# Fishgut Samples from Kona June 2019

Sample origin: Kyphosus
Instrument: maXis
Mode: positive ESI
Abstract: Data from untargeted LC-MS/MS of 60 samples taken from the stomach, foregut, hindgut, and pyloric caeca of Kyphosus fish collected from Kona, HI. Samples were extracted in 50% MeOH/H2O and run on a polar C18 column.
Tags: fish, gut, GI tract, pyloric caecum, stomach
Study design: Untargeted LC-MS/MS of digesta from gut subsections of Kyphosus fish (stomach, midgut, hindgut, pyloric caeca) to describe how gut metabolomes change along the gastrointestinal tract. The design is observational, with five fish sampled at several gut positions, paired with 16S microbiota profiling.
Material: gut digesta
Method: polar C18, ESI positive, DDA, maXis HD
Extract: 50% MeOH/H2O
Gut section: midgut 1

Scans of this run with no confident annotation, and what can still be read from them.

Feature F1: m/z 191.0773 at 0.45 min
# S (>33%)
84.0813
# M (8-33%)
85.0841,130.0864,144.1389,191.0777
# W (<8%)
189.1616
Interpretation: By mass alone: 130.0864 C6H12NO2+. Ranked ion formulas (unconfirmed): C5H11N4O4+ (42% of fragment height).

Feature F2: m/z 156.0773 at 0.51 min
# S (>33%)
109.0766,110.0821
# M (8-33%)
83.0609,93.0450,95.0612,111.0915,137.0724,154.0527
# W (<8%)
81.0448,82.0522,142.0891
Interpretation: Likely formula C6H9N3O2 ([M+H]+, ion C6H10N3O2+).

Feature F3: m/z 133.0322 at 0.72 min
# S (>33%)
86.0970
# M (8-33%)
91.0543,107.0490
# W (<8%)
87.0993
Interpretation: Unknown.

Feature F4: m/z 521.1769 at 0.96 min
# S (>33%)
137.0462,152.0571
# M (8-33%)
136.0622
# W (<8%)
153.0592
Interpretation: By mass alone: 137.0462 C5H5N4O+, 136.0622 C5H6N5+.

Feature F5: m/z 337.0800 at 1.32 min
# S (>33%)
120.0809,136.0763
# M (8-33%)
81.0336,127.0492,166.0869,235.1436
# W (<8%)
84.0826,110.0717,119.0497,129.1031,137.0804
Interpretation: By mass alone: 166.0869 C9H12NO2+, 136.0763 C8H10NO+, 129.1031 C6H13N2O+, 120.0809 C8H10N+, 110.0717 C5H8N3+, 81.0336 C5H5O+.

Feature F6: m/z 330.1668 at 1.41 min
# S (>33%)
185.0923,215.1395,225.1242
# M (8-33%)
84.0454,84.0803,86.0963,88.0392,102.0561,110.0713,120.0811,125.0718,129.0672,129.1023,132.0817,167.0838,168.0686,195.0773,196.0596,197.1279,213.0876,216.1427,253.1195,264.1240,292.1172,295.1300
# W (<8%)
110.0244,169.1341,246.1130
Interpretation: Tentatively Asp-Pro-Val, CC(C)C(NC(=O)C1CCCN1C(=O)C(N)CC(=O)O)C(=O)O or a related isomer (C14H23N3O6, [M+H]+). Confidence 0.59.
Ranked candidates for C14H23N3O6 [M+H]+: Asp-Pro-Val, CC(C)C(NC(=O)C1CCCN1C(=O)C(N)CC(=O)O)C(=O)O 0.59 | not listed 0.41
Peaks: 84.0454 = C4H6NO+ | 84.0803 = C5H10N+ | 86.0963 = C5H12N+ | 88.0392 = C3H6NO2+ | 102.0561 = C4H8NO2+ | 110.0244 = C5H4NO2+ | 110.0713 = C5H8N3+ | 120.0811 = C8H10N+ | 125.0718 = C6H9N2O+ | 129.1023 = C6H13N2O+ | 132.0817 = C9H10N+ (loss of C5H14N2O6) | 168.0686 = C11H8N2+• | 169.1341 = C9H17N2O+ (loss of C5H7NO5) | 185.0923 = C8H13N2O3+ (loss of C6H11NO3) | 195.0773 = C9H11N2O3+ (loss of C5H13NO3) | 197.1279 = C10H17N2O2+ (loss of C4H7NO4) | 213.0876 = C9H13N2O4+ (loss of C5H11NO2) | 215.1395 = C10H19N2O3+ (loss of C4H5NO3) | 225.1242 = C11H17N2O3+ (loss of C3H7NO3) | 253.1195 = C12H17N2O4+ (loss of C2H7NO2) | 295.1300 = C14H19N2O5+ (loss of H2O + NH3)

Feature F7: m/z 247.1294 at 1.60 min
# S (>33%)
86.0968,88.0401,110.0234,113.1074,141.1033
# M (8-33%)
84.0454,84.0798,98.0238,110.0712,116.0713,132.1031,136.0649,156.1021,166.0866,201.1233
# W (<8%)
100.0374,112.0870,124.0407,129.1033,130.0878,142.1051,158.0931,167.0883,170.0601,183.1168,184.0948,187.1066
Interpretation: Tentatively aspartylleucine, CC(C)CC(NC(=O)C(N)CC(=O)O)C(=O)O or a related isomer (C10H18N2O5, [M+H]+). Confidence 0.62.
Ranked candidates for C10H18N2O5 [M+H]+: aspartylleucine, CC(C)CC(NC(=O)C(N)CC(=O)O)C(=O)O 0.62 | Asp-Ile, CCC(C)C(NC(=O)C(N)CC(=O)O)C(=O)O 0.08 | not listed 0.30
Peaks: 84.0454 = C4H6NO+ (loss of C6H13NO4) | 86.0968 = C5H12N+ (loss of C5H7NO5) | 88.0401 = C3H6NO2+ (loss of C7H13NO3) | 98.0238 = C4H4NO2+ (loss of C6H15NO3) | 110.0234 = C5H4NO2+ (loss of C5H15NO3) | 113.1074 = C6H13N2+ (loss of C4H6O5) | 116.0713 = C5H10NO2+ (loss of C5H9NO3) | 129.1033 = C6H13N2O+ (loss of C4H6O4) | 132.1031 = C6H14NO2+ (loss of C4H5NO3) | 141.1033 = C7H13N2O+ (loss of C3H6O4) | 156.1021 = C8H14NO2+ (loss of C2H5NO3) | 166.0866 = C9H12NO2+ (loss of CH7NO3) | 201.1233 = C9H17N2O3+ (loss of CH2O2)

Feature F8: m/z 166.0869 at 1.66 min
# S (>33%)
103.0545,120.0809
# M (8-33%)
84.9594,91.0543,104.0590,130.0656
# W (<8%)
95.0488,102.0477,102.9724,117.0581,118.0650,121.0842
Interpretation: [M+H]+ of C9H11NO2, probably Phenylalanine, NC(Cc1ccccc1)C(=O)O. Likely class: Carboxylic acids and derivatives. Confidence 0.88.
Ranked candidates for C9H11NO2 [M+H]+: Phenylalanine, NC(Cc1ccccc1)C(=O)O 0.88 | not listed 0.12
Peaks: 91.0543 = C7H7+ benzyl/tropylium | 95.0488 = C6H7O+ (loss of C3H5NO) | 103.0545 = C8H7+ (loss of CH5NO2) | 118.0650 = C8H8N+ (loss of CH4O2) | 120.0809 = C8H10N+ phenylalanine immonium | 130.0656 = C9H8N+ (loss of 2 H2O)

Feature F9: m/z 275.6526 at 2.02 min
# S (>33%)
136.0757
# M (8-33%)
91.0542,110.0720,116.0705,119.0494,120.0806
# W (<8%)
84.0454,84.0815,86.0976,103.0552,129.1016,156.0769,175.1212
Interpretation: No annotation.

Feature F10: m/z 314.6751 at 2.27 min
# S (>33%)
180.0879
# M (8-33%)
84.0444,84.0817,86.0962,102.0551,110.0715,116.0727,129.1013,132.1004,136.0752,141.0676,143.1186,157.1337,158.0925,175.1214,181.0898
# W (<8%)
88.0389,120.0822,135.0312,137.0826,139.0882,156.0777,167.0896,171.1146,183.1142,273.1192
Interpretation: By mass alone: 110.0715 C5H8N3+, 102.0551 C4H8NO2+, 88.0389 C3H6NO2+, 86.0962 C5H12N+, 84.0444 C4H6NO+.

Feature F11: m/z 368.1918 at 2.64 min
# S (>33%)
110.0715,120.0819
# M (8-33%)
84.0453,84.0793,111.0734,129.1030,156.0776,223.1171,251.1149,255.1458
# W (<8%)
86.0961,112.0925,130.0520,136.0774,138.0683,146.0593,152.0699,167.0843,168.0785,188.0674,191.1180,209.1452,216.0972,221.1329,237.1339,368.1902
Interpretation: By mass alone: 129.1030 C6H13N2O+, 110.0715 C5H8N3+, 86.0961 C5H12N+.

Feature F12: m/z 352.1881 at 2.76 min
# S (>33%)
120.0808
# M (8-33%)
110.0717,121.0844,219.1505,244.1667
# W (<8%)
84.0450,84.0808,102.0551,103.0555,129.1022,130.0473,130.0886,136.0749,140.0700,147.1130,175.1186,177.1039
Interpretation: By mass alone: 147.1130 C6H15N2O2+, 120.0808 C8H10N+, 110.0717 C5H8N3+, 84.0808 C5H10N+, 84.0450 C4H6NO+.

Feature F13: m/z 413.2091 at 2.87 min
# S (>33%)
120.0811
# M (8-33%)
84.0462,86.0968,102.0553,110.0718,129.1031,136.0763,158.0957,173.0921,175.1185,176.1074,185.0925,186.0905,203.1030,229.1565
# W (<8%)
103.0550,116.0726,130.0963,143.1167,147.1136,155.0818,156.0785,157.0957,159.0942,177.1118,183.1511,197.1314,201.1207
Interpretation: By mass alone: 173.0921 C7H13N2O3+, 155.0818 C7H11N2O2+, 147.1136 C6H15N2O2+, 136.0763 C8H10NO+, 129.1031 C6H13N2O+, 120.0811 C8H10N+, 110.0718 C5H8N3+, 103.0550 C8H7+, 102.0553 C4H8NO2+, 86.0968 C5H12N+.

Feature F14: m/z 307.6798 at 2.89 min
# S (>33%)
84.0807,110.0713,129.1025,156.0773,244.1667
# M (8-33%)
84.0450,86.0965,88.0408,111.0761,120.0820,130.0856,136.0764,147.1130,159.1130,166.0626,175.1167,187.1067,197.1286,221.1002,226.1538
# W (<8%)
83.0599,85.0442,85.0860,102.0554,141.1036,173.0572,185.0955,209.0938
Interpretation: By mass alone: 102.0554 C4H8NO2+, 86.0965 C5H12N+, 84.0807 C5H10N+, 84.0450 C4H6NO+, 83.0599 C4H7N2+.

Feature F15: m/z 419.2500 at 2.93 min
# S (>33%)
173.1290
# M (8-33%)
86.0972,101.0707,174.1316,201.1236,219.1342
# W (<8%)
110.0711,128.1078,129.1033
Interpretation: Likely formula C18H34N4O7 ([M+H]+, ion C18H35N4O7+). Confidence 0.88.
Peaks: 86.0972 = C5H12N+ | 101.0707 = C4H9N2O+ | 110.0711 = C5H8N3+ | 128.1078 = C7H14NO+ | 129.1033 = C6H13N2O+ | 173.1290 = C8H17N2O2+ | 201.1236 = C9H17N2O3+ | 219.1342 = C9H19N2O4+

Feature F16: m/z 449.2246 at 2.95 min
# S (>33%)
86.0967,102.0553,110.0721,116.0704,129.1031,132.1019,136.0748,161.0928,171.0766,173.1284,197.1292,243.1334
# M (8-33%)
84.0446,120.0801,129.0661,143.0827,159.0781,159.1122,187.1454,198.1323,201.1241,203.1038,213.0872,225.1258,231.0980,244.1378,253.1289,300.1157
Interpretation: Likely formula C18H32N4O9 ([M+H]+, ion C18H33N4O9+). Confidence 0.86.
Ranked candidates for C18H32N4O9 [M+H]+: CC(C)CC(NC(=O)C(CCC(=O)O)NC(=O)C(NC(=O)C(N)CO)C(C)O)C(=O)O (in silico) 0.11 | CCC(C)C(NC(=O)C(CCC(=O)O)NC(=O)C(NC(=O)C(N)CO)C(C)O)C(=O)O (in silico) 0.05 | not listed 0.84
Peaks: 84.0446 = C4H6NO+ | 86.0967 = C5H12N+ | 102.0553 = C4H8NO2+ | 110.0721 = C5H8N3+ | 116.0704 = C5H10NO2+ | 120.0801 = C8H10N+ | 129.0661 = C5H9N2O2+ | 129.1031 = C6H13N2O+ | 132.1019 = C6H14NO2+ | 136.0748 = C6H8N4+• | 143.0827 = C6H11N2O2+ | 159.1122 = C7H15N2O2+ | 161.0928 = C6H13N2O3+ | 171.0766 = C7H11N2O3+ | 173.1284 = C8H17N2O2+ | 187.1454 = C9H19N2O2+ | 197.1292 = C10H17N2O2+ | 201.1241 = C9H17N2O3+ | 203.1038 = C8H15N2O4+ | 213.0872 = C9H13N2O4+ | 225.1258 = C14H15N3+• | 231.0980 = C9H15N2O5+ | 253.1289 = C10H21O7+ (loss of C8H12N4O2)

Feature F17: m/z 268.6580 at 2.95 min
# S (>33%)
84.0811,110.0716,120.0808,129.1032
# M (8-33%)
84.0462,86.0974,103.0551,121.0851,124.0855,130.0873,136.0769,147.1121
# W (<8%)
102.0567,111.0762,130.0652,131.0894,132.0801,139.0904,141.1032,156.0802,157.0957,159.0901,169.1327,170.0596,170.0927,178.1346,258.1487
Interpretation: No annotation.

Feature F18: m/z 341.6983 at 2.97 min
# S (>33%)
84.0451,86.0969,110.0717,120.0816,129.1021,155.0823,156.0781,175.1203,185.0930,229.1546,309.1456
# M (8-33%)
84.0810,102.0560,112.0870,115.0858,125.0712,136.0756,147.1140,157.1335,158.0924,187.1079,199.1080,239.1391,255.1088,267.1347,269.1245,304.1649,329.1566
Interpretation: By mass alone: 125.0712 C6H9N2O+, 120.0816 C8H10N+, 112.0870 C5H10N3+, 110.0717 C5H8N3+, 86.0969 C5H12N+, 84.0810 C5H10N+, 84.0451 C4H6NO+.

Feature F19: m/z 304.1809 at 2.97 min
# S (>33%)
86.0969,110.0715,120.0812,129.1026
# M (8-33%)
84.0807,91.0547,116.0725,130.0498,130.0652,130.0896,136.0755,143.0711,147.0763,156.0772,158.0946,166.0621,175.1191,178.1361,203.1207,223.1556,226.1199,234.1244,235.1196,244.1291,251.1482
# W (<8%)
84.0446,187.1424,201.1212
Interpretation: By mass alone: 156.0772 C6H10N3O2+, 130.0652 C9H8N+, 129.1026 C6H13N2O+, 120.0812 C8H10N+, 110.0715 C5H8N3+, 91.0547 C7H7+, 86.0969 C5H12N+, 84.0807 C5H10N+, 84.0446 C4H6NO+.
